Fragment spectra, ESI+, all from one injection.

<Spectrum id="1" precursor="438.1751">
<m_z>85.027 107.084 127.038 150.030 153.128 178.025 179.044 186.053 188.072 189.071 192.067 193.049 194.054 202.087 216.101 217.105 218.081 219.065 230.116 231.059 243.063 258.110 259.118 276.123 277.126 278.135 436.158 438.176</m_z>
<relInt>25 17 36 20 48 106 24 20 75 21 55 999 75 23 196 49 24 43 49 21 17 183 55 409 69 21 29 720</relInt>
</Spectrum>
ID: Losses from the precursor: C6H10O5 to 276.123, C6H12O6 to 258.110. RT 112 s.

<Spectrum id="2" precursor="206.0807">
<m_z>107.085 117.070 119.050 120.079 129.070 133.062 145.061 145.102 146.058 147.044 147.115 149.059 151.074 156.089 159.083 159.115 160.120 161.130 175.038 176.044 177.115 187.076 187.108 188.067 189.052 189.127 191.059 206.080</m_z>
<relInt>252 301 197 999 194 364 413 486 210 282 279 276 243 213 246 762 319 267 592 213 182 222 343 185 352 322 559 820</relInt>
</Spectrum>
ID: Ion formula C11H12NO3+; adduct and structure open. May be an in-source fragment. RT 108 s.

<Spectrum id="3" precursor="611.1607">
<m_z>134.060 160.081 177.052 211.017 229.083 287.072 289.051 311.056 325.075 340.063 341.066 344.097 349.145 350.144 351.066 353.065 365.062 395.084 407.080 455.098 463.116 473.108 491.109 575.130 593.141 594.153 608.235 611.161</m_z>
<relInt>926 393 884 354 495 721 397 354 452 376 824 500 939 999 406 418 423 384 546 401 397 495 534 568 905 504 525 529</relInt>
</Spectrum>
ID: Not annotated. RT 102 s.

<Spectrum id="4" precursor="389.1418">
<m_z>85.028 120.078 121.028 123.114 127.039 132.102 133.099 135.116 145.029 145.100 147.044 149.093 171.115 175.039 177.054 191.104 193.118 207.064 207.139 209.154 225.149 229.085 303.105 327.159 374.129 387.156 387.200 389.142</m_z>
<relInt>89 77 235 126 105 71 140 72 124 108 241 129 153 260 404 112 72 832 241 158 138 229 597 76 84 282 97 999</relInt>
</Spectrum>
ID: Ion C15H26NaO10+, likely [M+Na]+ of C15H26O10; structure open. This scan alone may not settle the call. Confidence 0.74. RT 102 s.
Annotated peaks: 85.028 C4H5O2+; 121.028 C7H5O2+; 133.099 C10H13+; 135.116 C10H15+; 145.100 C11H13+; 149.093 C8H14NaO+; 171.115 C13H15+; 177.054 C10H9O3+; 191.104 C10H16NaO2+; 193.118 C10H18NaO2+; 207.064 C11H11O4+; 229.085 C14H13O3+; 303.105 C13H19O8+; 389.142 C15H26NaO10+ precursor

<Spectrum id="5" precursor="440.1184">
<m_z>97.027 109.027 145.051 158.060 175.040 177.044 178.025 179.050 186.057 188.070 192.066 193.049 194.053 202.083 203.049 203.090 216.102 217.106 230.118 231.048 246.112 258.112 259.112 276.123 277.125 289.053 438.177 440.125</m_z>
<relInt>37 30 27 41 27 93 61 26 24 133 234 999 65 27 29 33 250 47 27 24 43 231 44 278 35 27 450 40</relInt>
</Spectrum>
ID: Ion C19H22NO11+, likely [M+H]+ of C19H21NO11; structure open. Likely class: Organooxygen compounds. This scan alone may not settle the call. Confidence 0.78. RT 111 s.
Annotated peaks: 158.060 C10H8NO+; 188.070 C11H10NO2+; 193.049 C10H9O4+; 216.102 C13H14NO2+; 246.112 C14H16NO3+; 258.112 C15H16NO3+; 276.123 C15H18NO4+

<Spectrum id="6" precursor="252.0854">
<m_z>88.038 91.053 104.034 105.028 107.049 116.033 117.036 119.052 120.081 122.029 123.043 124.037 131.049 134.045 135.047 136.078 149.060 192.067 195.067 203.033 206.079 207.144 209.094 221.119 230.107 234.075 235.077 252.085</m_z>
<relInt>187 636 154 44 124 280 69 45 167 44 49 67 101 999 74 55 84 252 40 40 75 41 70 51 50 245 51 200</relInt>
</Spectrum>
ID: Ion C12H14NO5+, likely [M+H]+ of C12H13NO5; structure open. This scan alone may not settle the call. Confidence 0.93. RT 102 s.
Annotated peaks: 88.038 C3H6NO2+; 104.034 C3H6NO3+; 107.049 C7H7O+; 116.033 C4H6NO3+; 120.081 C8H10N+; 123.043 C7H7O2+; 131.049 C9H7O+; 134.045 C4H8NO4+; 203.033 C11H7O4+; 206.079 C11H12NO3+; 234.075 C12H12NO4+; 252.085 C12H14NO5+ precursor
Structure candidates for C12H13NO5 [M+H]+, most likely first: n-carboxyacetyl-d-phenylalanine, O=C(O)CC(=O)NC(Cc1ccccc1)C(=O)O, p=0.31; other, p=0.69

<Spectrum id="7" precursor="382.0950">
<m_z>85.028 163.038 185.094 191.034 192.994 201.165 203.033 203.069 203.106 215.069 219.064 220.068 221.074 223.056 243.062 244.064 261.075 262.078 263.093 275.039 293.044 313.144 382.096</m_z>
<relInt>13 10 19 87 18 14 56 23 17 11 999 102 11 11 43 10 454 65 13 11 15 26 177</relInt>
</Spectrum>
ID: Best ion formula, uncertain: C17H20NO7S+. Confidence 0.78. RT 109 s.
Annotated peaks: 203.033 C11H7O4+; 219.064 C12H11O4+; 261.075 C14H13O5+; 382.096 C17H20NO7S+ precursor

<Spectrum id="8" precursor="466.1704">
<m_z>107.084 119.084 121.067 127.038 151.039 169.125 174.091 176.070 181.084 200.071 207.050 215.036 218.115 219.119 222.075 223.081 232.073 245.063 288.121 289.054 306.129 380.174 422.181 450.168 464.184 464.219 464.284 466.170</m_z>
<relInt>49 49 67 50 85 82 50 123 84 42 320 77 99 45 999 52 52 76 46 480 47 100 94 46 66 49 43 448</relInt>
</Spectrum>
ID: Best ion formula, uncertain: C22H28NO10+. Confidence 0.58. RT 108 s.
Annotated peaks: 119.084 C9H11+; 127.038 C6H7O3+; 151.039 C8H7O3+; 176.070 C10H10NO2+; 181.084 C10H13O3+; 218.115 C13H16NO2+; 222.075 C11H12NO4+; 245.063 C10H13O7+; 288.121 C16H18NO4+; 289.054 C11H13O9+; 466.170 C22H28NO10+ precursor

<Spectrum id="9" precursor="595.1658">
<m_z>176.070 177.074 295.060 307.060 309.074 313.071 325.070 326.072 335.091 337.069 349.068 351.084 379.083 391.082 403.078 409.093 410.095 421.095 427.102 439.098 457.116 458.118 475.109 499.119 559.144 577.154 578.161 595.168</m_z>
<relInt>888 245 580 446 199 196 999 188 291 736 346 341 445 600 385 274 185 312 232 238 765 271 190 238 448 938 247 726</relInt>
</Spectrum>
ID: Losses from the precursor: H2O to 577.154, 2 H2O to 559.144. RT 104 s.

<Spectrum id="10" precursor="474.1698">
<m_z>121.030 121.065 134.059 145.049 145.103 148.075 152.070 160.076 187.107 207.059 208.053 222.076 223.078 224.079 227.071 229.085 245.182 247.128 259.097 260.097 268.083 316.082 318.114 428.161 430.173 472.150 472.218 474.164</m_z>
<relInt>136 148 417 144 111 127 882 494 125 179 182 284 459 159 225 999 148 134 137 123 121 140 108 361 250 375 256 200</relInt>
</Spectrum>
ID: Fragments with one fitting formula: 152.070 C8H10NO2+. RT 105 s.

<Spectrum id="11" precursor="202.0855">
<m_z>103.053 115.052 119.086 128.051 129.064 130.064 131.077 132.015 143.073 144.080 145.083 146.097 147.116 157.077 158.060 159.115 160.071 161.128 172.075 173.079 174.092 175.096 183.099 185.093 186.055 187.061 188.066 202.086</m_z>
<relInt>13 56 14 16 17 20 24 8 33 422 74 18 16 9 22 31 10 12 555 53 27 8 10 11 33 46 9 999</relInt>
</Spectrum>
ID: Best ion formula, uncertain: C12H12NO2+. This scan alone may not settle the call. Confidence 0.84. RT 109 s.
Annotated peaks: 144.080 C10H10N+; 158.060 C10H8NO+; 172.075 C11H10NO+; 202.086 C12H12NO2+ precursor

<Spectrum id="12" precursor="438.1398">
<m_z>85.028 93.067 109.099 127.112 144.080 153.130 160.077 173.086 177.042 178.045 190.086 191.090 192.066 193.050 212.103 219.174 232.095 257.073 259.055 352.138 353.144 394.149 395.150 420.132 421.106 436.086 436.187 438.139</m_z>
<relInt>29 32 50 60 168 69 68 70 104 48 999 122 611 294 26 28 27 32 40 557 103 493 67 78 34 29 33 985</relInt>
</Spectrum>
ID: Losses from the precursor: CO2 to 394.149, C3H2O3 to 352.138. Fragments with one fitting formula: 144.080 C10H10N+. RT 106 s.

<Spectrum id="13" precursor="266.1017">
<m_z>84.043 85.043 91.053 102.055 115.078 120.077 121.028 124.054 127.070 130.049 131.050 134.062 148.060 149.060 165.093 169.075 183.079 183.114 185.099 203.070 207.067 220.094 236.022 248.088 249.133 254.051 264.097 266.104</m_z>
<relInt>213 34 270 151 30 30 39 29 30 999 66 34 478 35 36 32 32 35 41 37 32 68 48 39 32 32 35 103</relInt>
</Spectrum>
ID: Likely N-Phenylacetylglutamic acid, O=C(O)CCC(NC(=O)Cc1ccccc1)C(=O)O (C13H15NO5, [M+H]+). Likely class: Carboxylic acids and derivatives. Confidence 0.82. RT 112 s.
Annotated peaks: 84.043 C4H6NO+; 91.053 C7H7+ benzyl/tropylium; 102.055 C4H8NO2+; 130.049 C5H8NO3+; 148.060 C5H10NO4+ (*NC(CCC(=O)O)C(=O)O)
Structure candidates for C13H15NO5 [M+H]+, most likely first: N-Phenylacetylglutamic acid, O=C(O)CCC(NC(=O)Cc1ccccc1)C(=O)O, p=0.82; other, p=0.18

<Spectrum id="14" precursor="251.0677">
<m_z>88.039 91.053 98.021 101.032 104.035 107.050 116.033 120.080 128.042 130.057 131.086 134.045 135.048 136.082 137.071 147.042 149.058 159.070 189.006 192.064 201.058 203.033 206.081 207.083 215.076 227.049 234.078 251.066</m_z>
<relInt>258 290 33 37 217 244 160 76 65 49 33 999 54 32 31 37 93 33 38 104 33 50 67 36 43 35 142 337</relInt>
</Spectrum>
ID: Best ion formula, uncertain: C14H12NaO3+. This scan alone may not settle the call. Some main peaks are unassigned, so the spectrum may be mixed. RT 101 s.

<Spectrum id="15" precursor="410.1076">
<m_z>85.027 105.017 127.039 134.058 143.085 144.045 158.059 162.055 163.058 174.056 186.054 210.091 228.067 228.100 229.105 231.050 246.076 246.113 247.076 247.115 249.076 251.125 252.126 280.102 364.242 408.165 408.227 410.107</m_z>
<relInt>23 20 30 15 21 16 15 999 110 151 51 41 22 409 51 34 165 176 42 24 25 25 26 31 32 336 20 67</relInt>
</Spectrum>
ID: Ion C18H20NO10+, likely [M+H]+ of C18H19NO10; structure open. Confidence 0.76. RT 112 s.
Annotated peaks: 162.055 C9H8NO2+; 186.054 C11H8NO2+; 210.091 C14H12NO+; 228.100 C14H14NO2+; 246.076 C13H12NO4+; 410.107 C18H20NO10+ precursor
Structure candidates for C18H19NO10 [M+H]+, most likely first: O=C(O)CC(=O)OCC1OC(Oc2cccc3ccc(O)nc23)C(O)C(O)C1O (in silico), p=0.12; other, p=0.88

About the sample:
Source: Citrus sinensis
Instrument: maXis 4G
Preparation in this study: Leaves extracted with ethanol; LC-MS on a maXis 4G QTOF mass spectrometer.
Study design: Leaf tissue of sweet orange trees from orchards was profiled by untargeted metabolomics. Trees include huanglongbing (greening) affected trees and survivor trees with modest decline.
Sample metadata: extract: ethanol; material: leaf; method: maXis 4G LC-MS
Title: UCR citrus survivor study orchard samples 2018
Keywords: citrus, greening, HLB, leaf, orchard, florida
